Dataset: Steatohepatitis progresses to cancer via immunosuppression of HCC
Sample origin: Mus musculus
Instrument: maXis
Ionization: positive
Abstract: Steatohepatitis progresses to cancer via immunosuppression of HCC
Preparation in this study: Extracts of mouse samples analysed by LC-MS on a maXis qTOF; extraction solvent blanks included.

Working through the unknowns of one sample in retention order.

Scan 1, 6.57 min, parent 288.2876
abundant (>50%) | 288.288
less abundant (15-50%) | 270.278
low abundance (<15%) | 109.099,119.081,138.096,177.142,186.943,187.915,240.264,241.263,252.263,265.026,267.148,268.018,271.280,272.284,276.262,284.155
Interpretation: The ion is C17H38NO2+. A better scan would help confirm this.

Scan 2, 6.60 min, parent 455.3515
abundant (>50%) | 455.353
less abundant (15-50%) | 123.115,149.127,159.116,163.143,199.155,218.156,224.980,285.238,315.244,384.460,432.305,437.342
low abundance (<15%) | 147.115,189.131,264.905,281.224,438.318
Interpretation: Best ion formula, uncertain: C30H47O3+. Some main peaks are unassigned, so the spectrum may be mixed.

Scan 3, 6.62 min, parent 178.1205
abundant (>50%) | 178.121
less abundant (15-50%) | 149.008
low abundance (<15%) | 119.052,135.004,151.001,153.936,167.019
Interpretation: Best ion formula, uncertain: C11H16NO+. A better scan would help confirm this.

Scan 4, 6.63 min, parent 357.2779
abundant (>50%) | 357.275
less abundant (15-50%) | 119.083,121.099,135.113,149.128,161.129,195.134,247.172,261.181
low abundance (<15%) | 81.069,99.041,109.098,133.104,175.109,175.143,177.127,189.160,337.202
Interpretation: Best ion formula, uncertain: C24H37O2+. Some main peaks are unassigned, so the spectrum may be mixed.

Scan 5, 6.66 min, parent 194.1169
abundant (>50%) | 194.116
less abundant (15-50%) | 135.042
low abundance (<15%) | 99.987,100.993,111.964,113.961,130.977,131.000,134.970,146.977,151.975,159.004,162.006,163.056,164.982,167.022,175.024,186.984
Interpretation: The ion is C11H16NO2+. A better scan would help confirm this.

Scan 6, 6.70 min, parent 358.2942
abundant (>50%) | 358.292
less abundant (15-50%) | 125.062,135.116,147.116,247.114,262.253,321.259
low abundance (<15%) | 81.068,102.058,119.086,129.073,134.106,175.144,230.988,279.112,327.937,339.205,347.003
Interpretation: Best ion formula, uncertain: C20H40NO4+. A better scan would help confirm this.

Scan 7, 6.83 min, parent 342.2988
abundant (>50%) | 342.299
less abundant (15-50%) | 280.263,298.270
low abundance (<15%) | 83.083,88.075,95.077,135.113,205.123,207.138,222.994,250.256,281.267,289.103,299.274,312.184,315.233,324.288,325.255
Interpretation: Best ion formula, uncertain: C20H40NO3+.

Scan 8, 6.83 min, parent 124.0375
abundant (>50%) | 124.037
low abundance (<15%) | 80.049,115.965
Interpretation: Reads as inorganic or metal-containing ion. A better scan would help confirm this.

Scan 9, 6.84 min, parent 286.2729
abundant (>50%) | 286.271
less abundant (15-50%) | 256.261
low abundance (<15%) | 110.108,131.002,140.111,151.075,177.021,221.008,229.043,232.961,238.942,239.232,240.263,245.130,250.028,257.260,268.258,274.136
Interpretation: Best ion formula, uncertain: C17H36NO2+.

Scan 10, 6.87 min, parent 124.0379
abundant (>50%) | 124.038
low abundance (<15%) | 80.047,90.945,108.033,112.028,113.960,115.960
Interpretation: The ion is C6H6NO2+. A better scan would help confirm this.

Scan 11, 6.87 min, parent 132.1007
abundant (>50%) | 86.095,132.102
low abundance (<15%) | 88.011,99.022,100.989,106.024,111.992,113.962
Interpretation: Likely formula C6H13NO2 ([M+H]+, ion C6H14NO2+).
Peaks: 86.095 = C5H12N+ (loss of CH2O2); 132.102 = C6H14NO2+ (precursor)
Structure candidates for C6H13NO2 [M+H]+, most likely first: Isoleucine, CCC(C)C(N)C(=O)O, p=0.16; Leucine, CC(C)CC(N)C(=O)O, p=0.03; not listed, p=0.81

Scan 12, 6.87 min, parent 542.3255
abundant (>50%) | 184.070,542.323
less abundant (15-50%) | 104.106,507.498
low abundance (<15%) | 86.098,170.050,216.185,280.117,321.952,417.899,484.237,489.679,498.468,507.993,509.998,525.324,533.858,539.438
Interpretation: The ion is C28H49NO7P+.

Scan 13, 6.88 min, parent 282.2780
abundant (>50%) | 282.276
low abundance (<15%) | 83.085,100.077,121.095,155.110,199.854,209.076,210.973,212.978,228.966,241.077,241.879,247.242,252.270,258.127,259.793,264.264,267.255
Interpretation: Best ion formula, uncertain: C18H36NO+.

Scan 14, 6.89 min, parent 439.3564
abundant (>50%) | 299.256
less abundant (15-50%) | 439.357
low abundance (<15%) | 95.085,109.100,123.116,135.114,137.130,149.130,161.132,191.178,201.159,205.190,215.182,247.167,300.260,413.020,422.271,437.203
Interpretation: The ion is C30H47O2+. A better scan would help confirm this. Some main peaks are unassigned, so the spectrum may be mixed.

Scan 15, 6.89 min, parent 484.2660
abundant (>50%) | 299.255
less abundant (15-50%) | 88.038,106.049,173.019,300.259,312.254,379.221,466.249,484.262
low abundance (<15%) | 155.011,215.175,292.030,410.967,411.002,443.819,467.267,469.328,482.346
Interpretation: Tentatively the lipid LPS 15:0 (C21H42NO9P, [M+H]+).
Peaks: 88.038 = C3H6NO2+; 106.049 = C3H8NO3+; 155.011 = C3H8O5P+; 173.019 = C3H10O6P+; 299.255 = C18H35O3+; 312.254 = C18H34NO3+; 484.262 = C21H43NO9P+ (precursor)
